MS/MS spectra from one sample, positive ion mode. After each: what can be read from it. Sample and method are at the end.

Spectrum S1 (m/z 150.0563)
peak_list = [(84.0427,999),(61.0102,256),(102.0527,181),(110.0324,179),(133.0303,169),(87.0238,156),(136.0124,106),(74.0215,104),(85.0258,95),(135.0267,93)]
Mass differences fit CH4S to 102.0527. Formula candidates: C5H12NO2S+ 0.58. Top candidate: [M+H]+ of C5H11NO2S. Assuming C5H12NO2S+: assigned ions: 133.0303 C5H9O2S+, 102.0527 C4H8NO2+, 87.0238 C4H7S+, 85.0258 C4H5O2+, 84.0427 C4H6NO+, 74.0215 C2H4NO2+, 61.0102 C2H5S+. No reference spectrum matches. Elutes at 17 s.

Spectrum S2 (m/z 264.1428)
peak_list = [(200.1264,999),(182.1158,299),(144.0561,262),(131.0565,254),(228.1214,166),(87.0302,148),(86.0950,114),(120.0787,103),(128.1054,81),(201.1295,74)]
C11H22NO6+; most likely C11H21NO6 as [M+H]+. No structure assigned. A better scan would help confirm this. Estimated probability 0.92. Elutes at 23 s.
Annotated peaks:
- m/z 86.0950 C5H12N+ loss of C6H10O6
- m/z 120.0787 C8H10N+ loss of C3H12O6
- m/z 128.1054 C7H14NO+ loss of C4H8O5
- m/z 182.1158 C10H16NO2+ loss of CH6O4
- m/z 200.1264 C10H18NO3+ loss of CH2O2 + H2O
- m/z 228.1214 C11H18NO4+ loss of 2 H2O
Possible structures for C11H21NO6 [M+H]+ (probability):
- CC(C)CC(NCC(=O)C(O)C(O)CO)C(=O)O, p=17%
- CC(C)CC(NCC1(O)OCC(O)C1O)C(=O)O (in silico), p=15%
- not listed, p=68%

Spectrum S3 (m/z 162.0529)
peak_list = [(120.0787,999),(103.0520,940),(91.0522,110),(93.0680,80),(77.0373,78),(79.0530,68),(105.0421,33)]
The ion is C9H8NO2+. Estimated probability 1.00. Elutes at 28 s.
Annotated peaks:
- m/z 77.0373 C6H5+ loss of C3H3NO2
- m/z 79.0530 C6H7+ loss of C3HNO2
- m/z 91.0522 C7H7+ loss of C2HNO2
- m/z 103.0520 C8H7+ loss of CHNO2

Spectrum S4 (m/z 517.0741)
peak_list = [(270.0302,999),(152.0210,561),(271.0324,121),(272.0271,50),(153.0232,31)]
Ion formula probably C16H20F2N6NaO6S2+. Likely class: Nucleoside and nucleotide analogues. Estimated probability 0.90. Elutes at 34 s.

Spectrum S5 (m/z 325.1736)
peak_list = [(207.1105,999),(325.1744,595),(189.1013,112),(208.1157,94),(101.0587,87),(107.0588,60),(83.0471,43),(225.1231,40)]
Ion formula probably C16H25N2O5+. A better scan would help confirm this. Estimated probability 0.80. Elutes at 117 s.
Annotated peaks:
- m/z 83.0471 C5H7O+
- m/z 101.0587 C5H9O2+
- m/z 107.0588 C6H7N2+
- m/z 189.1013 C11H13N2O+ loss of C5H12O4
- m/z 207.1105 C11H15N2O2+ loss of C5H10O3
- m/z 225.1231 C11H17N2O3+ loss of C5H8O2
- m/z 325.1744 C16H25N2O5+ (precursor)

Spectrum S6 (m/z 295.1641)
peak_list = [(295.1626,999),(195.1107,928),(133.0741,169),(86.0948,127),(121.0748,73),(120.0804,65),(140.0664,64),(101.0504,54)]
Ion formula probably C15H23N2O4+. Estimated probability 0.61. Elutes at 123 s.
Annotated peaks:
- m/z 86.0948 C5H12N+
- m/z 120.0804 C8H10N+ loss of C7H13NO4
- m/z 121.0748 C7H9N2+ loss of C8H14O4
- m/z 133.0741 C8H9N2+ loss of C7H14O4
- m/z 195.1107 C10H15N2O2+ loss of C5H8O2
- m/z 295.1626 C15H23N2O4+ (precursor)

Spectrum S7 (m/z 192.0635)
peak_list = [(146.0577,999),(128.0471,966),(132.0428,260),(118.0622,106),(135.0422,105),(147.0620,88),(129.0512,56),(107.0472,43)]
[M+H]+ of C10H9NO3, probably (2-oxo-2,3-dihydro-1H-indol-3-yl)acetic acid, O=C(O)CC1C(O)=Nc2ccccc21. Estimated probability 0.88. Elutes at 143 s.
Annotated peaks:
- m/z 107.0472 C7H7O+ loss of C3H3NO2
- m/z 118.0622 C8H8N+ loss of C2H2O3
- m/z 128.0471 C9H6N+ loss of CH2O2 + H2O
- m/z 132.0428 C8H6NO+ (*C1C(O)=Nc2ccccc21)
- m/z 135.0422 C8H7O2+ loss of C2H3NO
- m/z 146.0577 C9H8NO+ loss of CH2O2
Possible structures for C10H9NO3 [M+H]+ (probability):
- (2-oxo-2,3-dihydro-1H-indol-3-yl)acetic acid, O=C(O)CC1C(O)=Nc2ccccc21, p=88%
- not listed, p=12%

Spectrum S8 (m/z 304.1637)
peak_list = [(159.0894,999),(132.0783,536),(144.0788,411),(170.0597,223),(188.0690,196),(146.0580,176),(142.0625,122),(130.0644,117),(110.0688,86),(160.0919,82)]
[M+H]+ of C16H21N3O3; probably tryptophylvaline, CC(C)C(NC(=O)C(N)Cc1c[nH]c2ccccc12)C(=O)O or a near isomer. Likely class: Carboxylic acids and derivatives. Estimated probability 0.70. Elutes at 146 s.
Annotated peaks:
- m/z 110.0688 C5H8N3+ loss of C11H14O3
- m/z 130.0644 C9H8N+ loss of C7H14N2O3
- m/z 132.0783 C9H10N+ loss of C7H12N2O3
- m/z 142.0625 C10H8N+ loss of C6H14N2O3
- m/z 144.0788 C10H10N+ loss of C6H12N2O3
- m/z 146.0580 C9H8NO+ loss of C7H14N2O2
- m/z 159.0894 C10H11N2+ loss of C6H11NO3
- m/z 170.0597 C11H8NO+ loss of C5H14N2O2
- m/z 188.0690 C11H10NO2+ loss of C5H12N2O
Possible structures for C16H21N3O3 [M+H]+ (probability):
- tryptophylvaline, CC(C)C(NC(=O)C(N)Cc1c[nH]c2ccccc12)C(=O)O, p=70%
- not listed, p=30%

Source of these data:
Species: Homo sapiens
Acquired on: maXis
Preparation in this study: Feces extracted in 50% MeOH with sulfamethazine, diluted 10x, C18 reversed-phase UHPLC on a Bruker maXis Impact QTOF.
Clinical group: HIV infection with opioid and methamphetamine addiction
Material: feces
Extract: 50% methanol
Treatment: no buffer
Method: C18 RP-UHPLC, Bruker maXis Impact
Study: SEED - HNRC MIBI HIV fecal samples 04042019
